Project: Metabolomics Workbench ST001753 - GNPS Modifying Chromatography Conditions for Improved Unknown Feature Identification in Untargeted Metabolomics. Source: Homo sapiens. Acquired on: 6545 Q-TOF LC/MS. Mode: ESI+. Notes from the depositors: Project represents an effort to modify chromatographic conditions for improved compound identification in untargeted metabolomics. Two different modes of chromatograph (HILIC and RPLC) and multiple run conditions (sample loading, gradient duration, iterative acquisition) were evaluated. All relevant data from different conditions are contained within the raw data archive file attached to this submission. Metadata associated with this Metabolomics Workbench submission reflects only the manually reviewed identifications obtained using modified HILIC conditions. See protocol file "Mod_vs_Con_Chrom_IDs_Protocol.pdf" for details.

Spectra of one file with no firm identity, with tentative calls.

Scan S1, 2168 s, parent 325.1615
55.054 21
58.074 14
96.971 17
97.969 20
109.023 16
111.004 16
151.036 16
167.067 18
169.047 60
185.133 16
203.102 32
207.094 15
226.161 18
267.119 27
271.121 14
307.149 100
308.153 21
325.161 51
Ion formula probably C15H26NaO6+.
Peak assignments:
- 325.161 C15H26NaO6+ (precursor)
- 307.149 C15H24NaO5+
- 267.119 C12H20NaO5+
- 203.102 C11H16NaO2+
- 185.133 C14H17+
- 169.047 C6H10NaO4+
- 167.067 C7H12NaO3+
- 151.036 C6H8NaO3+
- 111.004 C3H4NaO3+
- 55.054 C4H7+

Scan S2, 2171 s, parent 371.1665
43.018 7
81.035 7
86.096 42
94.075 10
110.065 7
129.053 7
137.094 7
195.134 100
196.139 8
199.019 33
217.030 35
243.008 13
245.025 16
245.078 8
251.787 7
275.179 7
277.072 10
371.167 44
Losses from the precursor: C6H8O6 to 195.134. Low-mass fragments fit 86.096 C5H12N+, 43.018 C2H3O+. Formula: undetermined. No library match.

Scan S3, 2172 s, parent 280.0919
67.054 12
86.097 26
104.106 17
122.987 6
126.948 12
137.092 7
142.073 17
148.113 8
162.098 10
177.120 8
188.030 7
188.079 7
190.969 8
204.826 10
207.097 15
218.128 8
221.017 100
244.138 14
[M+Na]+ of C8H20NO6P; best candidate, uncertain: Glycero-3-phosphocholine, C[N+](C)(C)CCOP(=O)([O-])OCC(O)CO. Likely class: Glycerophospholipids.
Ranked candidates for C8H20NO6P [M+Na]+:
- Glycero-3-phosphocholine, C[N+](C)(C)CCOP(=O)([O-])OCC(O)CO: 0.62
- beta-glycerylphosphocholine, C[N+](C)(C)CCOP(=O)([O-])OC(CO)CO: 0.10
- other: 0.28
Peak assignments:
- 221.017 C5H11NaO6P+
- 104.106 C5H14NO+
- 86.097 C5H12N+
- 67.054 C5H7+

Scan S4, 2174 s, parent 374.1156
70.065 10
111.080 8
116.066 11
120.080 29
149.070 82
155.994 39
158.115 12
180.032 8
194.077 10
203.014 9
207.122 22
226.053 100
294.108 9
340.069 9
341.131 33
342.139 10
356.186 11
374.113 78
Ion formula probably C18H20N3O4S+.
Ranked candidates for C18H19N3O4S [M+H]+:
- COc1ccc2nc([S+]([O-])Cc3ncc(C)c(OC(C)=O)c3C)[nH]c2c1: 0.12
- COC(=O)c1cnc(CSc2nc3ccc(OC)cc3[nH]2)c(C)c1OC: 0.11
- CCOc1c(C(=O)O)cnc(CSc2nc3ccc(OC)cc3[nH]2)c1C (in silico): 0.05
- CCOc1c(C)cnc(CSc2nc3ccc(OC)cc3[nH]2)c1C(=O)O (in silico): 0.03
- other: 0.69
Peak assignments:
- 374.113 C18H20N3O4S+ (precursor)
- 226.053 C10H12NO3S+
- 180.032 C5H10NO4S+
- 149.070 C8H9N2O+
- 120.080 C8H10N+
- 111.080 C7H11O+
- 70.065 C4H8N+

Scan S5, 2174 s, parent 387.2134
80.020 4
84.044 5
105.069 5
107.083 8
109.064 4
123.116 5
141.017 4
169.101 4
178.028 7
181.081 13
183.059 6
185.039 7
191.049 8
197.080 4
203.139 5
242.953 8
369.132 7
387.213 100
Low-mass fragments fit 169.101 C13H13+, 84.044 C4H6NO+. Formula: undetermined. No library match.

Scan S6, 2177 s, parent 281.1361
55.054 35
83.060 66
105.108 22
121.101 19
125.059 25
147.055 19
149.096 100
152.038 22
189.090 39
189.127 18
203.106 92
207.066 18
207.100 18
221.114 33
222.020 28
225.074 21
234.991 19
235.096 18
Ion formula probably C15H21O5+.
Peak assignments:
- 235.096 C13H15O4+
- 225.074 C11H13O5+
- 207.100 C12H15O3+
- 207.066 C11H11O4+
- 203.106 C13H15O2+
- 189.127 C13H17O+
- 189.090 C12H13O2+
- 149.096 C10H13O+
- 125.059 C7H9O2+
- 121.101 C9H13+
- 55.054 C4H7+

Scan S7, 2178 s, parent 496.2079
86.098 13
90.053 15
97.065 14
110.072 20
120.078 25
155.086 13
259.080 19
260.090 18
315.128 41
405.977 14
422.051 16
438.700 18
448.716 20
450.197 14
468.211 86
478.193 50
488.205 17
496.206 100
Losses from the precursor: CO to 468.211. Low-mass fragments fit 155.086 C12H11+. Formula: undetermined. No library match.

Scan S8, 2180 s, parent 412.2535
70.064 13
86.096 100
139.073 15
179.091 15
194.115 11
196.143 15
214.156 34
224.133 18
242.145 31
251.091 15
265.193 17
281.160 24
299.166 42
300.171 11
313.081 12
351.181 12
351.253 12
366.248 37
Losses from the precursor: CH2O2 to 366.248. Low-mass fragments fit 86.096 C5H12N+, 70.064 C4H8N+. Formula: undetermined. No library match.

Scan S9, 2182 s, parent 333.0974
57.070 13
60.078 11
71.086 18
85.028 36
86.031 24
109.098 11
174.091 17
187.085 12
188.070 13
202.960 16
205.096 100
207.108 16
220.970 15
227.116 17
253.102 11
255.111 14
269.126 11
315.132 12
Low-mass fragments fit 71.086 C5H11+, 57.070 C4H9+. Formula: undetermined. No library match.

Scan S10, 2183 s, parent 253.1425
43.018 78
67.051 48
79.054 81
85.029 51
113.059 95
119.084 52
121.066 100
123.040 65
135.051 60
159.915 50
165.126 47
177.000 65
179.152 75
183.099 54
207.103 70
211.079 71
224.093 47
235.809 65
Ion formula probably C14H21O4+. Some main peaks are unassigned, so the spectrum may be mixed.

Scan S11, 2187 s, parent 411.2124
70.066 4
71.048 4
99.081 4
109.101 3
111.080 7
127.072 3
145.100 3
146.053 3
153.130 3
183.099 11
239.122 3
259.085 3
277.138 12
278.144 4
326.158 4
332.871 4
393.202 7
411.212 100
Losses from the precursor: H2O to 393.202. Low-mass fragments fit 145.100 C11H13+, 109.101 C8H13+, 99.081 C6H11O+, 70.066 C4H8N+. Formula: undetermined. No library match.

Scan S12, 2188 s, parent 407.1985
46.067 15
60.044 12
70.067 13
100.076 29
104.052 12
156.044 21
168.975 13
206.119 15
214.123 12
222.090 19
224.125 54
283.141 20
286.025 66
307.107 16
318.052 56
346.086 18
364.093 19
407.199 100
Low-mass fragments fit 60.044 C2H6NO+. Formula: undetermined. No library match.

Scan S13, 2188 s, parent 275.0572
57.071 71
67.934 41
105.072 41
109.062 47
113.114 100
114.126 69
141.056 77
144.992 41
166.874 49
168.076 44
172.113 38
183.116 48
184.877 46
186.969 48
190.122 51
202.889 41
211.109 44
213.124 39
Low-mass fragments fit 57.071 C4H9+. Formula: undetermined. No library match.

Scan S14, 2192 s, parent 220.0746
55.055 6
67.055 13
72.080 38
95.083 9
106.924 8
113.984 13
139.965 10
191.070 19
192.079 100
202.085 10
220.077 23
Losses from the precursor: CO to 192.079. Low-mass fragments fit 72.080 C4H10N+, 67.055 C5H7+, 55.055 C4H7+. Formula candidates: C15H10NO+ (43% of fragment height); C7H14N3O3S+ (46% of fragment height). Top candidate: [M+H]+ of C15H9NO. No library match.

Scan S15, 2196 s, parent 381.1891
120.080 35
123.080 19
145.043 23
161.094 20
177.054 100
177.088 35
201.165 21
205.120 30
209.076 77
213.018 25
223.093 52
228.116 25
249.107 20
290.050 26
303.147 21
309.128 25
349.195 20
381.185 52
Formula: undetermined. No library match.
